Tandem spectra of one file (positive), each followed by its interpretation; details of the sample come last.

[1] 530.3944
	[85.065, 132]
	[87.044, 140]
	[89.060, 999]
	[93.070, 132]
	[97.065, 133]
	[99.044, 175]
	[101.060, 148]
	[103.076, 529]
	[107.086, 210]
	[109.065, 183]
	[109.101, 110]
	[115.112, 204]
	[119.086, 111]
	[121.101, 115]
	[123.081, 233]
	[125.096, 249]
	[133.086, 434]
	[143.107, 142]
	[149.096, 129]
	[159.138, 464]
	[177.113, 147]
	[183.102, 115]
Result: Fragments with one fitting formula: 159.138 C9H19O2+, 149.096 C10H13O+, 143.107 C8H15O2+, 133.086 C6H13O3+, 125.096 C8H13O+, 121.101 C9H13+, 119.086 C9H11+, 115.112 C7H15O+, 109.101 C8H13+, 109.065 C7H9O+, 107.086 C8H11+, 103.076 C5H11O2+, 101.060 C5H9O2+, 99.044 C5H7O2+, 97.065 C6H9O+, 93.070 C7H9+, 89.060 C4H9O2+, 87.044 C4H7O2+, 85.065 C5H9O+. Commonly read as 133.086 (polyethylene glycol unit), 89.060 (polyethylene glycol unit), though other structures fit. Formula: undetermined. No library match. RT 271 s.

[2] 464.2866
	[81.070, 277] (C6H9+)
	[93.070, 310] (C7H9+)
	[95.086, 232] (C7H11+)
	[97.065, 342] (C6H9O+)
	[97.101, 576] (C7H13+)
	[99.044, 415] (C5H7O2+)
	[107.086, 309] (C8H11+)
	[111.080, 199] (C7H11O+)
	[121.101, 633] (C9H13+)
	[123.080, 199]
	[125.096, 772] (C8H13O+)
	[135.081, 180] (C9H11O+)
	[139.112, 559] (C9H15O+)
	[171.101, 213] (C9H15O3+)
	[189.112, 679] (C9H17O4+)
	[203.128, 635] (C10H19O4+)
	[227.128, 587] (C12H19O4+)
	[241.144, 671] (C13H21O4+)
	[245.139, 999] (C12H21O5+)
	[259.154, 625] (C13H23O5+)
	[411.239, 331] (C22H35O7+ (2 H2O + NH3 lost))
	[429.249, 651] (C22H37O8+ (H2O + NH3 lost))
Result: Tentative composition C22H42NO9+. RT 271 s.

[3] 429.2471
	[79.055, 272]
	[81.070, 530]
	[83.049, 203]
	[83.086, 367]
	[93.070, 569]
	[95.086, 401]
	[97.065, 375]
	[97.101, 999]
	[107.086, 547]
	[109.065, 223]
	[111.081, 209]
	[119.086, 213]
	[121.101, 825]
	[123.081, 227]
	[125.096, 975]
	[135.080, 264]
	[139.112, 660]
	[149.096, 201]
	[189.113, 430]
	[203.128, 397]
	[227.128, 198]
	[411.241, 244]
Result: Fragments with one fitting formula: 149.096 C10H13O+, 139.112 C9H15O+, 135.080 C9H11O+, 125.096 C8H13O+, 121.101 C9H13+, 119.086 C9H11+, 111.081 C7H11O+, 109.065 C7H9O+, 107.086 C8H11+, 97.101 C7H13+, 97.065 C6H9O+, 95.086 C7H11+, 93.070 C7H9+, 83.086 C6H11+, 83.049 C5H7O+, 81.070 C6H9+, 79.055 C6H7+. Formula: undetermined. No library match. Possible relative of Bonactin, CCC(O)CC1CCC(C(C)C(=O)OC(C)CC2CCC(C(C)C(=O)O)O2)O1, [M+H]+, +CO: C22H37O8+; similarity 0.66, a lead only. RT 272 s.

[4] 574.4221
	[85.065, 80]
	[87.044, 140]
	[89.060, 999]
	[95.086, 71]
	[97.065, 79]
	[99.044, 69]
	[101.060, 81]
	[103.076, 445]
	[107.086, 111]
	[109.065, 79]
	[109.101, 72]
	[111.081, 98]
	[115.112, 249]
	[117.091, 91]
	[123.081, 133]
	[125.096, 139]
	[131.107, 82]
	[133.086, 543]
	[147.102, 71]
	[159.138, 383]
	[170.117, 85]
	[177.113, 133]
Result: Fragments with one fitting formula: 159.138 C9H19O2+, 147.102 C7H15O3+, 133.086 C6H13O3+, 131.107 C7H15O2+, 125.096 C8H13O+, 117.091 C6H13O2+, 115.112 C7H15O+, 111.081 C7H11O+, 109.101 C8H13+, 109.065 C7H9O+, 107.086 C8H11+, 103.076 C5H11O2+, 101.060 C5H9O2+, 99.044 C5H7O2+, 97.065 C6H9O+, 95.086 C7H11+, 89.060 C4H9O2+, 87.044 C4H7O2+, 85.065 C5H9O+. Commonly read as 133.086 (polyethylene glycol unit), 89.060 (polyethylene glycol unit), though other structures fit. Formula: undetermined. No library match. RT 272 s.

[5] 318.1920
	[81.070, 73] (C6H9+)
	[91.054, 999] (C7H7+)
	[95.085, 84] (C7H11+)
	[99.044, 44] (C5H7O2+)
	[99.080, 60] (C6H11O+)
	[101.060, 47] (C5H9O2+)
	[107.085, 66] (C8H11+)
	[109.065, 43] (C7H9O+)
	[111.080, 78] (C7H11O+)
	[113.060, 153] (C6H9O2+)
	[119.086, 121] (C9H11+)
	[121.101, 77] (C9H13+)
	[123.080, 92]
	[125.096, 56] (C8H13O+)
	[226.217, 616]
	[300.199, 40]
Result: Tentative composition C15H28NO6+. Another ion of the same compound would help confirm this. (p = 0.76). RT 272 s.

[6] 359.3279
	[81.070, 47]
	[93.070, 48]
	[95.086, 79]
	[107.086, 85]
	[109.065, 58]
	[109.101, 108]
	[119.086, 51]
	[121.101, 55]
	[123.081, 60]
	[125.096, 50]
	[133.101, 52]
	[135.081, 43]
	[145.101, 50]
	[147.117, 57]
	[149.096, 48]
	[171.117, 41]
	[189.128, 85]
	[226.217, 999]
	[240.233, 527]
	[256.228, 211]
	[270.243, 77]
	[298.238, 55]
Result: Fragments with one fitting formula: 147.117 C11H15+, 133.101 C10H13+, 125.096 C8H13O+, 121.101 C9H13+, 119.086 C9H11+, 109.101 C8H13+, 109.065 C7H9O+, 107.086 C8H11+, 95.086 C7H11+. Tentative formulas, best first: C20H43N2O3+, score 0.48. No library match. RT 274 s.

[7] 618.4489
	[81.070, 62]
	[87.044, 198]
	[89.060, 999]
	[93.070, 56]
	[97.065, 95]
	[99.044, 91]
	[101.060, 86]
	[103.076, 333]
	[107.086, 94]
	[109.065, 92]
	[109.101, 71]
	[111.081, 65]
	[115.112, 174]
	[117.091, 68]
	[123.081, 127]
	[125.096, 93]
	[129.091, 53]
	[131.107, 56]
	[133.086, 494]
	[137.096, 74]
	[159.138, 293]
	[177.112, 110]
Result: Fragments with one fitting formula: 159.138 C9H19O2+, 137.096 C9H13O+, 133.086 C6H13O3+, 131.107 C7H15O2+, 129.091 C7H13O2+, 125.096 C8H13O+, 117.091 C6H13O2+, 115.112 C7H15O+, 111.081 C7H11O+, 109.101 C8H13+, 109.065 C7H9O+, 107.086 C8H11+, 103.076 C5H11O2+, 101.060 C5H9O2+, 99.044 C5H7O2+, 97.065 C6H9O+, 93.070 C7H9+, 89.060 C4H9O2+, 87.044 C4H7O2+, 81.070 C6H9+. Commonly read as 133.086 (polyethylene glycol unit), 89.060 (polyethylene glycol unit), though other structures fit. Formula: undetermined. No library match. RT 274 s.

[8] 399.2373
	[79.054, 101] (C6H7+)
	[81.070, 184] (C6H9+)
	[83.086, 253] (C6H11+)
	[91.054, 77] (C7H7+)
	[93.070, 97] (C7H9+)
	[95.086, 117] (C7H11+)
	[97.101, 625] (C7H13+)
	[107.086, 233] (C8H11+)
	[109.101, 999] (C8H13+)
	[111.081, 100] (C7H11O+)
	[119.086, 98] (C9H11+)
	[121.101, 69] (C9H13+)
	[125.096, 729] (C8H13O+)
	[135.081, 96] (C9H11O+)
	[137.096, 70] (C9H13O+)
	[153.091, 67] (C9H13O2+)
	[155.107, 86] (C9H15O2+)
	[171.102, 65] (C9H15O3+)
	[173.118, 143] (C9H17O3+)
	[189.112, 387] (C9H17O4+)
	[227.128, 178] (C12H19O4+)
	[399.239, 489] (C21H35O7+ (precursor))
Result: Ion C21H35O7+, likely [M+H]+ of C21H34O7; structure open. (p = 0.73). RT 276 s.

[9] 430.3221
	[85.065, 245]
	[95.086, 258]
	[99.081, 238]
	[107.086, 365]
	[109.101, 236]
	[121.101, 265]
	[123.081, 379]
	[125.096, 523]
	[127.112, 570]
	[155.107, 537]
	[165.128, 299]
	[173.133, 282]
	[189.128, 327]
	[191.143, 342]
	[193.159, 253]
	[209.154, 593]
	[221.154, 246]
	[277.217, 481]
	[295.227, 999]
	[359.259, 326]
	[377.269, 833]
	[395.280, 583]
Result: Fragments with one fitting formula: 173.133 C13H17+, 165.128 C11H17O+, 155.107 C9H15O2+, 127.112 C8H15O+, 125.096 C8H13O+, 121.101 C9H13+, 109.101 C8H13+, 107.086 C8H11+, 99.081 C6H11O+, 95.086 C7H11+, 85.065 C5H9O+. Formula: undetermined. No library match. RT 276 s.

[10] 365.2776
	[81.070, 71] (C6H9+)
	[93.070, 85] (C7H9+)
	[95.086, 103] (C7H11+)
	[107.086, 107] (C8H11+)
	[109.065, 66] (C7H9O+)
	[109.101, 109] (C8H13+)
	[111.081, 69] (C7H11O+)
	[119.086, 99] (C9H11+)
	[121.101, 94] (C9H13+)
	[123.081, 143]
	[126.053, 459] (C4H9NNaO2+)
	[133.101, 65] (C10H13+)
	[135.081, 66] (C9H11O+)
	[135.117, 71] (C10H15+)
	[137.096, 70] (C9H13O+)
	[139.076, 60] (C8H11O2+)
	[161.097, 57] (C11H13O+)
	[179.107, 60] (C11H15O2+)
	[240.233, 414] (C15H30NO+)
	[262.215, 459] (C15H29NNaO+)
	[307.272, 716] (C17H36N2NaO+ (C2H2O2 lost))
	[365.278, 999] (C19H38N2NaO3+ (precursor))
Result: Likely Lauramidopropyl betaine, CCCCCCCCCCCC(=O)NCCC[N+](C)(C)CC(=O)[O-] or a close isomer (C19H38N2O3, [M+Na]+). (p = 0.80). RT 277 s.
Candidates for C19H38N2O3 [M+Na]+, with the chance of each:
Lauramidopropyl betaine, CCCCCCCCCCCC(=O)NCCC[N+](C)(C)CC(=O)[O-] (0.80)
something else (0.20)

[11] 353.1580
	[81.070, 65] (C6H9+)
	[83.086, 39] (C6H11+)
	[93.070, 62] (C7H9+)
	[95.049, 35] (C6H7O+)
	[95.086, 106] (C7H11+)
	[97.065, 42] (C6H9O+)
	[99.044, 33] (C5H7O2+)
	[107.086, 66] (C8H11+)
	[109.065, 47] (C7H9O+)
	[109.101, 86] (C8H13+)
	[111.081, 35] (C7H11O+)
	[119.086, 48] (C9H11+)
	[121.101, 64] (C9H13+)
	[123.081, 102]
	[125.096, 44] (C8H13O+)
	[133.101, 47] (C10H13+)
	[135.080, 33] (C9H11O+)
	[135.117, 36] (C10H15+)
	[137.096, 67] (C9H13O+)
	[151.112, 37] (C10H15O+)
	[335.222, 33]
	[353.158, 999] (C16H26NaO7+ (precursor))
Result: Ion C16H26NaO7+, likely [M+Na]+ of C16H26O7; structure open. A better scan would help confirm this. (p = 0.75). RT 278 s.

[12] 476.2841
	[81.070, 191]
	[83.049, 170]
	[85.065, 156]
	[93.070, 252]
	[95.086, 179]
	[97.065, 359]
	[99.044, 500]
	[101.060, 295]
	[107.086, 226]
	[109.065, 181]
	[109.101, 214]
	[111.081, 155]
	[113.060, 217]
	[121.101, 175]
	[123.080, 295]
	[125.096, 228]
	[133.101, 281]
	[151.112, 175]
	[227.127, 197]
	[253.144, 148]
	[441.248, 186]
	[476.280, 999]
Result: Mass differences fit H2O + NH3 to 441.248. Fragments with one fitting formula: 151.112 C10H15O+, 133.101 C10H13+, 125.096 C8H13O+, 121.101 C9H13+, 113.060 C6H9O2+, 111.081 C7H11O+, 109.101 C8H13+, 109.065 C7H9O+, 107.086 C8H11+, 101.060 C5H9O2+, 99.044 C5H7O2+, 97.065 C6H9O+, 95.086 C7H11+, 93.070 C7H9+, 85.065 C5H9O+, 83.049 C5H7O+, 81.070 C6H9+. Tentative formulas, best first: C21H43NNaO9+, score 0.09. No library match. RT 279 s.

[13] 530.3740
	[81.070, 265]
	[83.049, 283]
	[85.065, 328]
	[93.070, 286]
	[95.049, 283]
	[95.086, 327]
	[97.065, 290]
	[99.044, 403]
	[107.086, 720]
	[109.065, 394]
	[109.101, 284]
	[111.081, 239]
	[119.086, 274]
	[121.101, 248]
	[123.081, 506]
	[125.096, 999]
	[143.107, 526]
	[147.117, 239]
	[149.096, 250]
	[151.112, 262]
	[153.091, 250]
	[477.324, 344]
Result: Fragments with one fitting formula: 151.112 C10H15O+, 149.096 C10H13O+, 147.117 C11H15+, 143.107 C8H15O2+, 125.096 C8H13O+, 121.101 C9H13+, 119.086 C9H11+, 111.081 C7H11O+, 109.101 C8H13+, 109.065 C7H9O+, 107.086 C8H11+, 99.044 C5H7O2+, 97.065 C6H9O+, 95.086 C7H11+, 95.049 C6H7O+, 93.070 C7H9+, 85.065 C5H9O+, 83.049 C5H7O+, 81.070 C6H9+. Formula: undetermined. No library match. RT 280 s.

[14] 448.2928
	[81.070, 301] (C6H9+)
	[83.050, 170] (C5H7O+)
	[83.086, 209] (C6H11+)
	[93.070, 171] (C7H9+)
	[95.086, 107] (C7H11+)
	[97.065, 135] (C6H9O+)
	[97.101, 427] (C7H13+)
	[99.044, 110] (C5H7O2+)
	[107.086, 188] (C8H11+)
	[109.065, 111] (C7H9O+)
	[109.101, 123] (C8H13+)
	[111.081, 105] (C7H11O+)
	[123.117, 638] (C9H15+)
	[125.096, 729] (C8H13O+)
	[133.101, 230] (C10H13+)
	[171.102, 184] (C9H15O3+)
	[187.133, 420] (C10H19O3+)
	[189.112, 713] (C9H17O4+)
	[227.128, 999] (C12H19O4+)
	[243.159, 543] (C13H23O4+)
	[245.139, 920] (C12H21O5+)
	[413.254, 570] (C22H37O7+ (H2O + NH3 lost))
Result: Tentative composition C22H42NO8+. RT 281 s.

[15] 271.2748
	[240.233, 999] (C15H30NO+ (CH5N lost))
	[254.248, 133] (C16H32NO+ (NH3 lost))
	[271.275, 208] (C16H35N2O+ (precursor))
Result: [M+H]+ of C16H34N2O; a weak lead is N-[3-(methylamino)propyl]dodecanamide, CCCCCCCCCCCC(=O)NCCCNC or something close to it. (p = 0.67). RT 282 s.
Candidates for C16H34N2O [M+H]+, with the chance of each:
N-[3-(methylamino)propyl]dodecanamide, CCCCCCCCCCCC(=O)NCCCNC (0.67)
something else (0.33)

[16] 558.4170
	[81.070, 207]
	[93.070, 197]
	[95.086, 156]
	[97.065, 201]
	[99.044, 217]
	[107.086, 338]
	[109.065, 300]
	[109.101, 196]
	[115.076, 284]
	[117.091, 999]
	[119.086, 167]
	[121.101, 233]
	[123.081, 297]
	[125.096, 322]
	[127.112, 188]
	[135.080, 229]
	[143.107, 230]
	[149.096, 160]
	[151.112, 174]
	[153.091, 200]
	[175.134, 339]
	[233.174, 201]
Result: Tentative formulas, best first: C34H56NO5+, score 0.89. Under C34H56NO5+: assigned ions: 233.174 C12H25O4+, 175.134 C9H19O3+, 153.091 C9H13O2+, 151.112 C10H15O+, 149.096 C10H13O+, 143.107 C8H15O2+, 135.080 C9H11O+, 127.112 C8H15O+, 125.096 C8H13O+, 121.101 C9H13+, 119.086 C9H11+, 117.091 C6H13O2+, 115.076 C6H11O2+, 109.101 C8H13+, 109.065 C7H9O+, 107.086 C8H11+, 99.044 C5H7O2+, 97.065 C6H9O+, 95.086 C7H11+, 93.070 C7H9+, 81.070 C6H9+. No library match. RT 283 s.

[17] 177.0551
	[107.086, 69]
	[121.101, 103]
	[149.024, 999] (C8H5O3+ (C2H4 lost))
	[159.117, 57]
Result: Tentatively Monoethyl phthalate, CCOC(=O)c1ccccc1C(=O)O (C10H10O4, [M+H-H2O]+). (p = 0.63). RT 283 s.
Candidates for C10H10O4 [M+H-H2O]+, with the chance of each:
Monoethyl phthalate, CCOC(=O)c1ccccc1C(=O)O (0.63)
something else (0.37)

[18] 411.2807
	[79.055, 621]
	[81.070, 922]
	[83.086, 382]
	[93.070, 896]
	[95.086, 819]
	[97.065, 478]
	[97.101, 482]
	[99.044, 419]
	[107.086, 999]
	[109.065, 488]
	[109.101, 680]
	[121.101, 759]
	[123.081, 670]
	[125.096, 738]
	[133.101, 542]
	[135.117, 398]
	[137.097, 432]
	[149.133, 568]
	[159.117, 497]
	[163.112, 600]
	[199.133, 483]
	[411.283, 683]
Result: Fragments with one fitting formula: 163.112 C11H15O+, 159.117 C12H15+, 149.133 C11H17+, 137.097 C9H13O+, 135.117 C10H15+, 133.101 C10H13+, 125.096 C8H13O+, 121.101 C9H13+, 109.101 C8H13+, 109.065 C7H9O+, 107.086 C8H11+, 99.044 C5H7O2+, 97.101 C7H13+, 97.065 C6H9O+, 95.086 C7H11+, 93.070 C7H9+, 83.086 C6H11+, 81.070 C6H9+, 79.055 C6H7+. Formula: undetermined. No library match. RT 285 s.

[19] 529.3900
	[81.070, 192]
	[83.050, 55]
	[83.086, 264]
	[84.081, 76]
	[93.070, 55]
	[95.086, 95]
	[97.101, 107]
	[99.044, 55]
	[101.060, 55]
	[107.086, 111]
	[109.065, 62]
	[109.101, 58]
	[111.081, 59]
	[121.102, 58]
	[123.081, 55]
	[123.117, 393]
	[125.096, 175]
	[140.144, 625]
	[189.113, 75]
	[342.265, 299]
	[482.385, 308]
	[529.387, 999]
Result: Fragments with one fitting formula: 140.144 C9H18N+, 125.096 C8H13O+, 123.117 C9H15+, 121.102 C9H13+, 111.081 C7H11O+, 109.101 C8H13+, 109.065 C7H9O+, 107.086 C8H11+, 101.060 C5H9O2+, 99.044 C5H7O2+, 97.101 C7H13+, 95.086 C7H11+, 93.070 C7H9+, 84.081 C5H10N+, 83.086 C6H11+, 83.050 C5H7O+, 81.070 C6H9+. Formula: undetermined. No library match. RT 286 s.

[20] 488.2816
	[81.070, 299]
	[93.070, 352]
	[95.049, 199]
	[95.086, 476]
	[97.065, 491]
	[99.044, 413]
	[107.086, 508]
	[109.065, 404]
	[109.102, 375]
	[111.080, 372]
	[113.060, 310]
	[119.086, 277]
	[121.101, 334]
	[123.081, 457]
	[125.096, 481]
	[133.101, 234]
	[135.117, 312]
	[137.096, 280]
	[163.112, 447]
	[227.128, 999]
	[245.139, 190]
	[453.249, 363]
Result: Fragments with one fitting formula: 163.112 C11H15O+, 137.096 C9H13O+, 135.117 C10H15+, 133.101 C10H13+, 125.096 C8H13O+, 121.101 C9H13+, 119.086 C9H11+, 113.060 C6H9O2+, 111.080 C7H11O+, 109.102 C8H13+, 109.065 C7H9O+, 107.086 C8H11+, 99.044 C5H7O2+, 97.065 C6H9O+, 95.086 C7H11+, 95.049 C6H7O+, 93.070 C7H9+, 81.070 C6H9+. Tentative formulas, best first: C31H38NO4+, score 0.27. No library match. RT 287 s.

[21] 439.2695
	[79.055, 346] (C6H7+)
	[81.070, 692] (C6H9+)
	[83.086, 406] (C6H11+)
	[91.054, 177] (C7H7+)
	[93.070, 576] (C7H9+)
	[95.086, 297] (C7H11+)
	[97.065, 185] (C6H9O+)
	[97.101, 743] (C7H13+)
	[107.086, 603] (C8H11+)
	[109.065, 172] (C7H9O+)
	[109.101, 221] (C8H13+)
	[111.081, 189] (C7H11O+)
	[121.101, 259] (C9H13+)
	[123.081, 224]
	[125.096, 999] (C8H13O+)
	[133.101, 193] (C10H13+)
	[135.081, 193] (C9H11O+)
	[149.133, 278] (C11H17+)
	[153.091, 144] (C9H13O2+)
	[189.112, 453] (C9H17O4+)
	[227.128, 303] (C12H19O4+)
	[439.271, 839] (C24H39O7+ (precursor))
Result: Tentative composition C24H39O7+. (p = 0.74). RT 288 s.

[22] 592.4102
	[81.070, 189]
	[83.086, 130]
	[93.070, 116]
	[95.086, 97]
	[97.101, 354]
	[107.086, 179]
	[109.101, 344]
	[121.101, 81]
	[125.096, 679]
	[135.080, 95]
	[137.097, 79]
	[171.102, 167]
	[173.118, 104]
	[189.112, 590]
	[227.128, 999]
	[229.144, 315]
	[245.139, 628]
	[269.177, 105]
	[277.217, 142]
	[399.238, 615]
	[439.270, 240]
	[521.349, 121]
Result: Fragments with one fitting formula: 173.118 C9H17O3+, 171.102 C9H15O3+, 137.097 C9H13O+, 135.080 C9H11O+, 125.096 C8H13O+, 121.101 C9H13+, 109.101 C8H13+, 107.086 C8H11+, 97.101 C7H13+, 95.086 C7H11+, 93.070 C7H9+, 83.086 C6H11+, 81.070 C6H9+. Formula: undetermined. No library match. RT 289 s.

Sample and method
Source given for the study: Homo sapiens
Acquired on: Q Exactive
Sample: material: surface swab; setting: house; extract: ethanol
Dataset: Homechem LCMS data
Accession: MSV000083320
